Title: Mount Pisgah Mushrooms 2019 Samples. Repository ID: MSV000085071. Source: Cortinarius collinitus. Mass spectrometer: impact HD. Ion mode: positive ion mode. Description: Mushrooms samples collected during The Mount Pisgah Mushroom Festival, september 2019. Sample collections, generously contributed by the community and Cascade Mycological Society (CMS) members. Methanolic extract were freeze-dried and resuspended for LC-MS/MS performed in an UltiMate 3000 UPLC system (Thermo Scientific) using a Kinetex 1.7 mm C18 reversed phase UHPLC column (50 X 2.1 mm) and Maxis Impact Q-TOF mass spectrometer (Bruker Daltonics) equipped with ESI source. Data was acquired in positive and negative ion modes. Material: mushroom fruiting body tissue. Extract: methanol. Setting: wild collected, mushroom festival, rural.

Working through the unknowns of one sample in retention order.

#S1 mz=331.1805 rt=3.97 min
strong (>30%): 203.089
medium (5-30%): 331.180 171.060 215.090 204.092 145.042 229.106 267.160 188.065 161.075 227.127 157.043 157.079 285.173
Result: Formula candidates: C14H27N4O3S+ (67% of fragment height). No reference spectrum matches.

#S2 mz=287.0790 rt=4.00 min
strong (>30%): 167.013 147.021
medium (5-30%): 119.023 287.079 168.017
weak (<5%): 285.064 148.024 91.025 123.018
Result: Formula candidates: C11H16N2O5P+ (91% of fragment height). The first would be C11H15N2O5P as [M+H]+. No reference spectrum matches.

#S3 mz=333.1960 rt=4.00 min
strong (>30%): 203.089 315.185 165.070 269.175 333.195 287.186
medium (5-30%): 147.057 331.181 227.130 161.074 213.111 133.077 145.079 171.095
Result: Neutral losses: H2O to 315.185. Formula candidates: C14H29N4O3S+ (66% of fragment height). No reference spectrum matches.

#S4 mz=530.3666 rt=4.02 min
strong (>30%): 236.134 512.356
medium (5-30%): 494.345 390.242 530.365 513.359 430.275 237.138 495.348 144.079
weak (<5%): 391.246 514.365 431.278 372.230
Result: Neutral losses: H2O to 512.356, 2 H2O to 494.345. Formula: undetermined. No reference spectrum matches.

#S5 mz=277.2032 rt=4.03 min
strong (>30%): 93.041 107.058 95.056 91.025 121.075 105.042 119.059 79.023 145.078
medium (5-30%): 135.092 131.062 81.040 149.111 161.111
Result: Low-mass fragments fit 135.092 C8H11N2+, 121.075 C7H9N2+. Formula: undetermined. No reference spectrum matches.

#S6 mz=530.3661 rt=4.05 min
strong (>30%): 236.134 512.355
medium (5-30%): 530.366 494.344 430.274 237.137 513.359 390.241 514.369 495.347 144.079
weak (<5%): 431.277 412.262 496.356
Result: Neutral losses: H2O to 512.355, 2 H2O to 494.344. Formula: undetermined. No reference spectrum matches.

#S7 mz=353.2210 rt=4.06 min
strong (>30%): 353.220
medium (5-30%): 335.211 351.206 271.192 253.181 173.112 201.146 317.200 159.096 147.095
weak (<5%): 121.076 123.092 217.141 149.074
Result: Tentative composition C20H30N2NaO2+. This scan alone may not settle the call.

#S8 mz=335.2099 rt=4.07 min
strong (>30%): 133.077 [C8H9N2+] 149.073
medium (5-30%): 271.193 [C18H25NO+•] 201.146 253.180 [C16H24NNa+•] 105.042 [C4H6N2Na+] 121.076 [C7H9N2+] 197.115 145.079 317.200 [C20H26N2Na+ (H2O lost)] 269.175 [C16H24NNaO+•] 159.095 107.059 [C4H8N2Na+] 119.060 [C7H7N2+]
Result: Tentative composition C20H28N2NaO+. Another ion of the same compound would help confirm this. (p = 0.59)

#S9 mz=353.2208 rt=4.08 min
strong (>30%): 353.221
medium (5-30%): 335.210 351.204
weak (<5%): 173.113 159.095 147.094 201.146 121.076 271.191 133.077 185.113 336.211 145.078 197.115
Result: Tentative composition C20H30N2NaO2+.

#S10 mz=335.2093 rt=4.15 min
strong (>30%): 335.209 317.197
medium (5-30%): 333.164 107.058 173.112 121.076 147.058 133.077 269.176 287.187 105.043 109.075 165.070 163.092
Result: Neutral losses: H2O to 317.197. Low-mass fragments fit 121.076 C7H9N2+. Formula: undetermined. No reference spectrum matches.

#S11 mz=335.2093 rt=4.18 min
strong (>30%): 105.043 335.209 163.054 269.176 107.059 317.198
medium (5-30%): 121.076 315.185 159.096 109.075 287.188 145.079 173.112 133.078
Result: Neutral losses: H2O to 317.198. Low-mass fragments fit 121.076 C7H9N2+. Formula candidates: C17H27N4O3+ (45% of fragment height). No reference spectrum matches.

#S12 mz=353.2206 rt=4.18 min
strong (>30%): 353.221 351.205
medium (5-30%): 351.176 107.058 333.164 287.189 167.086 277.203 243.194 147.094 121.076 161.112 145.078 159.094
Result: Tentative composition C20H30N2NaO2+. This scan alone may not settle the call.

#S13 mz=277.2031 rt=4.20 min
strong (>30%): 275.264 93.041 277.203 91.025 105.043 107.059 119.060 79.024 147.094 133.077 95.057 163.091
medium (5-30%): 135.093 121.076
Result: Low-mass fragments fit 121.076 C7H9N2+, 119.060 C7H7N2+. Formula: undetermined. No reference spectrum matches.

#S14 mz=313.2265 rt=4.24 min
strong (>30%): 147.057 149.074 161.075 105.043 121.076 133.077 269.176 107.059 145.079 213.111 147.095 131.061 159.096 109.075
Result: Low-mass fragments fit 121.076 C7H9N2+. Formula: undetermined. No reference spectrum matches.

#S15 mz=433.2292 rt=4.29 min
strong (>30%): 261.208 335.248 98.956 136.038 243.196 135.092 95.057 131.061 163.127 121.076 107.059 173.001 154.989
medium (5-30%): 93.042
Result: Low-mass fragments fit 121.076 C7H9N2+. Formula: undetermined. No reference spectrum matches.

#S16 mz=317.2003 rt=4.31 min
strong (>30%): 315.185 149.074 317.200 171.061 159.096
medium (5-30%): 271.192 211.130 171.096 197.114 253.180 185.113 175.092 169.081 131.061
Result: Formula: undetermined. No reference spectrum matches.

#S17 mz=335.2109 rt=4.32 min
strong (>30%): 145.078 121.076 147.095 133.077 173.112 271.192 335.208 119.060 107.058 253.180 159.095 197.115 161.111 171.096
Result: Low-mass fragments fit 121.076 C7H9N2+, 119.060 C7H7N2+. Formula: undetermined. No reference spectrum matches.

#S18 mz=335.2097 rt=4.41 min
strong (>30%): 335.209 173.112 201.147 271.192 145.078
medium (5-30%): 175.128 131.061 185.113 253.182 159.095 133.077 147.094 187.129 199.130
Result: Neutral losses: CH2O2 + H2O to 271.192. Formula: undetermined. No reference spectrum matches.

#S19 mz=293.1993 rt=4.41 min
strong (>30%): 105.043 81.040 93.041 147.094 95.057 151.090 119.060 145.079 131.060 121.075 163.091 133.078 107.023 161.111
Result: Low-mass fragments fit 131.060 C8H7N2+, 119.060 C7H7N2+. Formula: undetermined. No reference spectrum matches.

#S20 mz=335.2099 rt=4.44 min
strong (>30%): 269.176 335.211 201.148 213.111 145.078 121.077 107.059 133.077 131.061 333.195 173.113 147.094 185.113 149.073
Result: Formula: undetermined. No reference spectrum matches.

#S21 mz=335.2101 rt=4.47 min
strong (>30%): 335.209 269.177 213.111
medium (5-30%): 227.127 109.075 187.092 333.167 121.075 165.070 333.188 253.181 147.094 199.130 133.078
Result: Low-mass fragments fit 121.075 C7H9N2+. Formula: undetermined. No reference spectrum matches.

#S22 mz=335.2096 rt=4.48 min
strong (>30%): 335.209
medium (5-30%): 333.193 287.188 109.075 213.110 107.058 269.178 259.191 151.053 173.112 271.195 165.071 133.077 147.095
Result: Formula: undetermined. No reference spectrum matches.

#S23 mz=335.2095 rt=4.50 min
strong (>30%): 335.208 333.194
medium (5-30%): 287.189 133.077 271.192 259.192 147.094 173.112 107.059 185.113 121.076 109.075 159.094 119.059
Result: Neutral losses: CH2O2 + H2O to 271.192. Low-mass fragments fit 121.076 C7H9N2+. Formula: undetermined. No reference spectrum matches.

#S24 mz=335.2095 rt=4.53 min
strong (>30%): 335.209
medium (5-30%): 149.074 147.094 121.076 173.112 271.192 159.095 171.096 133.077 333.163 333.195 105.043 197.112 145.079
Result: Neutral losses: CH2O2 + H2O to 271.192. Low-mass fragments fit 121.076 C7H9N2+. Formula: undetermined. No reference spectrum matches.

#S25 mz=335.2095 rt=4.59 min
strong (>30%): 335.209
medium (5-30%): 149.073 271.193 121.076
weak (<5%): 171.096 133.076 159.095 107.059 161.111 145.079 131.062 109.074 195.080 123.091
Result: Neutral losses: CH2O2 + H2O to 271.193. Low-mass fragments fit 133.076 C8H9N2+, 123.091 C7H11N2+, 121.076 C7H9N2+. Formula: undetermined. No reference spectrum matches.

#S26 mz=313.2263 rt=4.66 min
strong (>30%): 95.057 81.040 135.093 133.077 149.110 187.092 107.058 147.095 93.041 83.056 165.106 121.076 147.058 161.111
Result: Low-mass fragments fit 121.076 C7H9N2+. Formula: undetermined. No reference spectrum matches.

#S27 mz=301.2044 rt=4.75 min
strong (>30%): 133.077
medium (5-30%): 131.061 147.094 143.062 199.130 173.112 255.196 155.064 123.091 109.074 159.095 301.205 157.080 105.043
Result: Low-mass fragments fit 123.091 C7H11N2+. Formula: undetermined. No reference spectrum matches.

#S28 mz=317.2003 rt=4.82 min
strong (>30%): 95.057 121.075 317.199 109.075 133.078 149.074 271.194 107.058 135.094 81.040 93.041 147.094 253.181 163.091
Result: Neutral losses: CH2O2 to 271.194. Low-mass fragments fit 121.075 C7H9N2+. Formula: undetermined. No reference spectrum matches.

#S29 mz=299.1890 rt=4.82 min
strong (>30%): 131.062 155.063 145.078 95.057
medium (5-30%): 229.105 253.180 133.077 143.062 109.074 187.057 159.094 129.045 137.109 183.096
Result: Formula: undetermined. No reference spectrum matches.
